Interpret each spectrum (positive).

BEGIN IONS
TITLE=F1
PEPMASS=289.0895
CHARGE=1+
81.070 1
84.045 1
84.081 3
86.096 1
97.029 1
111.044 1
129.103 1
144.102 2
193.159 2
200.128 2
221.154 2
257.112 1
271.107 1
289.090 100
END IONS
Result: Fragments with one fitting formula: 111.044 C6H7O2+, 97.029 C5H5O2+, 86.096 C5H12N+, 84.081 C5H10N+, 84.045 C4H6NO+, 81.070 C6H9+. Retention 1.4 min.

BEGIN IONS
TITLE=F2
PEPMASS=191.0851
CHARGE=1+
81.034 2 C5H5O+
85.029 6 C4H5O2+
87.044 28 C4H7O2+
88.022 22 C3H6NS+
97.029 2
99.044 5 C5H7O2+ (loss of C2H8N2S)
101.060 2 C5H9O2+ (loss of C2H6N2S)
105.048 50 C3H9N2S+ (loss of C4H6O2)
113.060 2 C6H9O2+ (loss of CH6N2S)
127.040 2
146.976 3
159.057 2
172.956 11
191.085 100 precursor
END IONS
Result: Ion C7H15N2O2S+, likely [M+H]+ of C7H14N2O2S; structure open. (p = 0.82). Retention 1.6 min.

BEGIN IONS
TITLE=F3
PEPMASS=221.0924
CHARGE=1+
83.049 2
97.065 7 C6H9O+
101.060 6 C5H9O2+
125.060 4 C7H9O2+ (loss of C4H4N2O)
127.032 6
129.055 2
130.065 18 C9H8N+ (loss of C2H5NO3)
132.044 8 C8H6NO+ (loss of C3H7NO2)
157.076 9 C10H9N2+ (loss of CH2O2 + H2O)
158.060 37 C10H8NO+ (loss of CH5NO2)
175.087 100 C10H11N2O+ (loss of CH2O2)
176.070 2
204.066 3
221.093 24 precursor
END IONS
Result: [M+H]+ of C11H12N2O3; best candidate, uncertain: Oxindolylalanine, NC(CC1C(=O)Nc2ccccc21)C(=O)O. (p = 0.63). Retention 1.6 min.
Ranked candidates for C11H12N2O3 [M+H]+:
  Oxindolylalanine, NC(CC1C(=O)Nc2ccccc21)C(=O)O: 63%
  O=C(O)C1CC2c3ccccc3NOC2N1: 4%
  2-(3-amino-2-oxo-3,4-dihydro-1H-quinolin-4-yl)acetic acid, NC1C(=O)Nc2ccccc2C1CC(=O)O: 4%
  O=C(O)C1CC2(O)c3ccccc3NC2N1: 3%
  not listed: 26%

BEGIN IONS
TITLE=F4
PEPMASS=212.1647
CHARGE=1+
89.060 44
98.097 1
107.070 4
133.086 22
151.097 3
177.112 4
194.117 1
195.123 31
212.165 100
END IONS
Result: Ion formula probably C12H22NO2+. Retention 1.7 min.

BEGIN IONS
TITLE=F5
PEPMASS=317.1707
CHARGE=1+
88.022 6
116.053 17
156.059 6
186.100 12
197.092 8 C9H13N2O3+
199.108 3 C9H15N2O3+
211.108 4 C10H15N2O3+
226.131 8 C11H18N2O3+•
241.155 3 C12H21N2O3+ (loss of C2H4O3)
252.111 3 C12H16N2O4+•
258.158 7
270.121 11 C12H18N2O5+•
302.147 4 C13H22N2O6+•
317.171 100 precursor
END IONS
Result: Ion C14H25N2O6+, likely [M+H]+ of C14H24N2O6; structure open. Class: Carboxylic acids and derivatives. (p = 0.98). Retention 1.7 min.

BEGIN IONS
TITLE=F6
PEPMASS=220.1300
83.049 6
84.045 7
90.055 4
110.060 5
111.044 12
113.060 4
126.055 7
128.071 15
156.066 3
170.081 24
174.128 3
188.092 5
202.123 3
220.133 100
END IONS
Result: Formula candidates: C8H18N3O4+ (score 0.63, explains 82%). If right, neutral C8H17N3O4, [M+H]+. Under C8H18N3O4+: assigned ions: 156.066 C7H10NO3+, 128.071 C6H10NO2+, 126.055 C6H8NO2+, 113.060 C6H9O2+, 111.044 C6H7O2+, 110.060 C6H8NO+, 90.055 C3H8NO2+, 84.045 C4H6NO+, 83.049 C5H7O+. Retention 1.7 min.

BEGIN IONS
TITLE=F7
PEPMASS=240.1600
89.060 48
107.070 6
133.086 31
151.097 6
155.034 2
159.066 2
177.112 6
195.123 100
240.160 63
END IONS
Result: Ion formula probably C13H22NO3+. A better scan would help confirm this. Retention 1.7 min.

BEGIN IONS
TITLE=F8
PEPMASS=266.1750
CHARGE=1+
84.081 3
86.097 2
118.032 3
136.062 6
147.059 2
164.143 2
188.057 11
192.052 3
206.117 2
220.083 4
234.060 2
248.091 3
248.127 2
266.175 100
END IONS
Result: Ion formula probably C15H24NO3+. A better scan would help confirm this. Retention 1.7 min.

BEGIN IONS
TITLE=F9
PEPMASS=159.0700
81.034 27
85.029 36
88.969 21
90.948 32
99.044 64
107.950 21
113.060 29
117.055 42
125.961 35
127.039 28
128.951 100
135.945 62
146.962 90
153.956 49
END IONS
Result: Reads as inorganic or metal-containing ion. A better scan would help confirm this. (p = 0.78). Retention 1.8 min.

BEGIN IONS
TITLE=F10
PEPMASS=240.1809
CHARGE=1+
87.044 2
89.060 49 C4H9O2+
107.070 5 C4H11O3+
127.039 3
133.086 33
151.097 5 C6H15O4+ (loss of C4H11NO)
159.065 3
173.081 2
177.112 7 C8H17O4+ (loss of C2H9NO)
195.123 100 C8H19O5+ (loss of C2H7N)
END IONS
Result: [M+NH4]+ of C10H22O5, probably 3,6,9,12-Tetraoxatetradecan-1-ol, CCOCCOCCOCCOCCO. Class: Organooxygen compounds. (p = 0.72). Retention 1.8 min.
Ranked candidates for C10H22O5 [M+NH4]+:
  3,6,9,12-Tetraoxatetradecan-1-ol, CCOCCOCCOCCOCCO: 72%
  not listed: 28%

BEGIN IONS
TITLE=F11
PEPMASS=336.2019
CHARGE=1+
83.049 3
84.045 3
84.081 4 C5H10N+
86.096 3
99.044 5 C5H7O2+
110.071 5
144.102 11 C7H14NO2+
155.082 3
162.113 100 C7H16NO3+
181.061 11
261.037 6
304.176 29 C14H26NO6+ (loss of CH4O)
318.105 2
336.204 43 precursor
END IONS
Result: Ion C15H30NO7+, likely [M+H]+ of C15H29NO7; structure open. (p = 0.72). Retention 1.8 min.

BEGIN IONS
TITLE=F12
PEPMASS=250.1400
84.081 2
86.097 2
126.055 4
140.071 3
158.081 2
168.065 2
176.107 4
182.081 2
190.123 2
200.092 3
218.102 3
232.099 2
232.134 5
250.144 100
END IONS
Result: Fragments with one fitting formula: 158.081 C7H12NO3+, 140.071 C7H10NO2+, 126.055 C6H8NO2+, 86.097 C5H12N+, 84.081 C5H10N+. Retention 1.8 min.

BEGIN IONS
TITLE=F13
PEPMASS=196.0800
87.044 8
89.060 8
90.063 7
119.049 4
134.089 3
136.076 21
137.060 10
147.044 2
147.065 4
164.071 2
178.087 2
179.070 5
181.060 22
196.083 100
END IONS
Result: Ion C7H10N5O2+, likely [M+H]+ of C7H9N5O2; structure open. Retention 1.8 min.

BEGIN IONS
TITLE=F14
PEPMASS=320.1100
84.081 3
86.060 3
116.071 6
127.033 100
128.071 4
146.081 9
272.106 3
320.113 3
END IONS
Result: Formula candidates: C12H22N3O3S2+ (score 0.78, explains 100%). If right, neutral C12H21N3O3S2, [M+H]+. Under C12H22N3O3S2+: fragment formulas: 146.081 C6H12NO3+, 127.033 C5H7N2S+, 116.071 C5H10NO2+. Retention 1.8 min.

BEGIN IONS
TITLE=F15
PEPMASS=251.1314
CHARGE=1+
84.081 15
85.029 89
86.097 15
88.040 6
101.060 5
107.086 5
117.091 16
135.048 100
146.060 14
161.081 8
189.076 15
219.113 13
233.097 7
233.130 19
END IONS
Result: Fragments with one fitting formula: 161.081 C7H13O4+, 117.091 C6H13O2+, 107.086 C8H11+, 86.097 C5H12N+, 84.081 C5H10N+. Retention 1.8 min.

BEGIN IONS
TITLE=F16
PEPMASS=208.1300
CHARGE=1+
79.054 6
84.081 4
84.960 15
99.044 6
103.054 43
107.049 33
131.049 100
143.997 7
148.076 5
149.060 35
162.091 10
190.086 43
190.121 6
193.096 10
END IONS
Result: Fragments with one fitting formula: 99.044 C5H7O2+. Retention 1.8 min.

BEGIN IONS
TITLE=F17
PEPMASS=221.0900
94.065 2
119.049 2
127.032 11
130.065 19 C9H8N+ (loss of C2H5NO3)
132.044 9 C8H6NO+ (loss of C3H7NO2)
157.076 10 C10H9N2+ (loss of CH2O2 + H2O)
158.060 36 C10H8NO+ (loss of CH5NO2)
160.076 7 C10H10NO+ (loss of CH3NO2)
175.087 100 C10H11N2O+ (loss of CH2O2)
177.102 3
203.032 2
203.119 3
204.066 3
END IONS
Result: Ion C11H13N2O3+, likely [M+H]+ of C11H12N2O3; structure open. Class: Carboxylic acids and derivatives. (p = 0.85). Retention 1.8 min.
Ranked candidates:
  Oxindolylalanine, NC(CC1C(=O)Nc2ccccc21)C(=O)O as [M+H]+: 10%
  2-hydroxy-tryptophan, NC(Cc1c(O)[nH]c2ccccc12)C(=O)O as [M+H]+: 6%
  NC(Cc1cccc(CC(=O)NO)c1)C(=O)O as [M+H-H2O]+: 3%
  not listed: 81%

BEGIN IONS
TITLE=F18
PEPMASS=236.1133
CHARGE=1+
84.081 2
86.060 4
86.097 3
99.044 2
117.055 4
126.055 3
138.055 3
154.050 2
159.065 100 C7H11O4+ (loss of C2H7NO2)
162.091 2
165.092 3
172.061 2
218.118 6
END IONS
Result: [M+NH4]+ of C9H14O6, probably triacetin, CC(=O)OCC(COC(C)=O)OC(C)=O. (p = 0.79). Retention 1.9 min.
Ranked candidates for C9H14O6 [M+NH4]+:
  triacetin, CC(=O)OCC(COC(C)=O)OC(C)=O: 79%
  1,1-diacetyloxypropan-2-yl acetate, CC(=O)OC(C)C(OC(C)=O)OC(C)=O: 4%
  not listed: 17%

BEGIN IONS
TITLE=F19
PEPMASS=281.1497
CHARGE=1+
81.045 2 C4H5N2+
84.081 3 C5H10N+
86.097 2 C5H12N+
122.071 8
123.079 25
127.039 2 C6H7O3+
129.102 2 C6H13N2O+
136.076 5 C8H10NO+
165.077 3
182.080 2 C9H12NO3+ (loss of C5H9NO)
245.129 23 C14H17N2O2+ (loss of 2 H2O)
263.103 2
263.139 20 C14H19N2O3+ (loss of H2O)
281.150 100 precursor
END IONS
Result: Ion formula C14H21N2O4+; adduct and structure open. (p = 1.00). Retention 1.9 min.

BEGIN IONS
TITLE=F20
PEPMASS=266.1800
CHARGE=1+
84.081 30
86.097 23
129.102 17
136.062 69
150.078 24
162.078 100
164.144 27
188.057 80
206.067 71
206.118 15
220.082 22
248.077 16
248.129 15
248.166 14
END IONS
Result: Fragments with one fitting formula: 86.097 C5H12N+. Retention 2.0 min.

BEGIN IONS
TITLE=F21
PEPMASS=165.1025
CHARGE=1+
94.065 24 C6H8N+ (loss of C3H5NO)
106.065 3
118.065 23 C8H8N+ (loss of CH5NO)
130.065 22 C9H8N+ (loss of H2O + NH3)
136.076 100 C8H10NO+ (loss of CH3N)
148.076 54 C9H10NO+ (loss of NH3)
165.102 4 precursor
END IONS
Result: [M+H]+ of C9H12N2O, probably Kynuramine, NCCC(=O)c1ccccc1N. Class: Organooxygen compounds. (p = 0.80). Retention 2.0 min.
Ranked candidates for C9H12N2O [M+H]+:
  Kynuramine, NCCC(=O)c1ccccc1N: 80%
  not listed: 20%

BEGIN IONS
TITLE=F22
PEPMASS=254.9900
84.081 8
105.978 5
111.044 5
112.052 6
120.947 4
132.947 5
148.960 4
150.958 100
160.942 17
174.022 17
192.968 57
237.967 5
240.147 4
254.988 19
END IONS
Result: Unassigned. Retention 2.0 min.

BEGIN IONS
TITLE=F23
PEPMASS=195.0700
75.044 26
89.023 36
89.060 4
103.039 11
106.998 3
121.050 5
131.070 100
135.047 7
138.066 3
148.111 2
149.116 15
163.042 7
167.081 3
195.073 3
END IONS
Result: Fragments with one fitting formula: 131.070 C6H11O3+, 103.039 C4H7O3+, 89.023 C3H5O3+, 75.044 C3H7O2+. Retention 2.0 min.

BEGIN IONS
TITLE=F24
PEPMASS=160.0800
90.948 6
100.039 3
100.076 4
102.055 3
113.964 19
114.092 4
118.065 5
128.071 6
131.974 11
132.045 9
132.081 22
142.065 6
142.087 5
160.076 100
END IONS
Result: Fragments with one fitting formula: 114.092 C6H12NO+, 100.076 C5H10NO+. Retention 2.1 min.

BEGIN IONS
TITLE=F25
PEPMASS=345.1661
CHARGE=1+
84.081 12 C5H10N+
86.097 11 C5H12N+
120.081 5 C8H10N+
129.102 13 C6H13N2O+
196.126 5
197.092 22 C9H13N2O3+
210.100 4
211.108 28 C10H15N2O3+
212.116 12 C10H16N2O3+•
225.125 4
238.095 7
256.105 20 C11H16N2O5+•
271.129 79 C12H19N2O5+ (loss of C3H6O2)
345.167 100 precursor
END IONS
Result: Ion C15H25N2O7+, likely [M+H]+ of C15H24N2O7; structure open. Class: Carboxylic acids and derivatives. (p = 0.85). Retention 2.1 min.

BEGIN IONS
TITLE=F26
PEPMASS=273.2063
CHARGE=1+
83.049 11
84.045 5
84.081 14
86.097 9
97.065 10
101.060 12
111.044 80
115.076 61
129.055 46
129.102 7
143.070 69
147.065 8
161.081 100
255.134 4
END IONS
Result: Fragments with one fitting formula: 161.081 C7H13O4+, 147.065 C6H11O4+, 143.070 C7H11O3+, 129.055 C6H9O3+, 115.076 C6H11O2+, 101.060 C5H9O2+, 97.065 C6H9O+, 86.097 C5H12N+, 84.081 C5H10N+, 83.049 C5H7O+. Retention 2.1 min.

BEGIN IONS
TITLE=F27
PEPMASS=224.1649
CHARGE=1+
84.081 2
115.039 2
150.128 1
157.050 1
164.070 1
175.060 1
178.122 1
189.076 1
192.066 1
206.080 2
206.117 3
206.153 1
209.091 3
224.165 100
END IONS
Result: Ion formula probably C13H22NO2+. A better scan would help confirm this. Retention 2.1 min.

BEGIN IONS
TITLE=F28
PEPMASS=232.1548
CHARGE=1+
84.045 2
85.029 36 C4H5O2+
86.097 2
98.060 3
99.044 100 C5H7O2+
126.055 3
138.055 2
140.071 5
173.081 16 C8H13O4+ (loss of C3H9N)
232.155 34 precursor
END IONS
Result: Ion formula C11H22NO4+; adduct and structure open. A better scan would help confirm this. (p = 0.97). Retention 2.2 min.

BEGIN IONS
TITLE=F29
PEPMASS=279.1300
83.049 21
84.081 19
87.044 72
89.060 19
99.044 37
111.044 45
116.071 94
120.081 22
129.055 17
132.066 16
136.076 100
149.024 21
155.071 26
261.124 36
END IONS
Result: Formula candidates: C9H19N4O6+ (score 0.47, explains 94%). Fragments with one fitting formula: 155.071 C8H11O3+, 136.076 C8H10NO+, 132.066 C5H10NO3+, 129.055 C6H9O3+, 120.081 C8H10N+, 116.071 C5H10NO2+, 111.044 C6H7O2+, 99.044 C5H7O2+, 89.060 C4H9O2+, 87.044 C4H7O2+, 84.081 C5H10N+, 83.049 C5H7O+. Retention 2.2 min.

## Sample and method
Source given for the study: environmental samples
MS platform: Q Exactive
Material: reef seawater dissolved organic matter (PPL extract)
Setting: coral reef, Moorea
Extract: solid-phase extraction (PPL)
Title: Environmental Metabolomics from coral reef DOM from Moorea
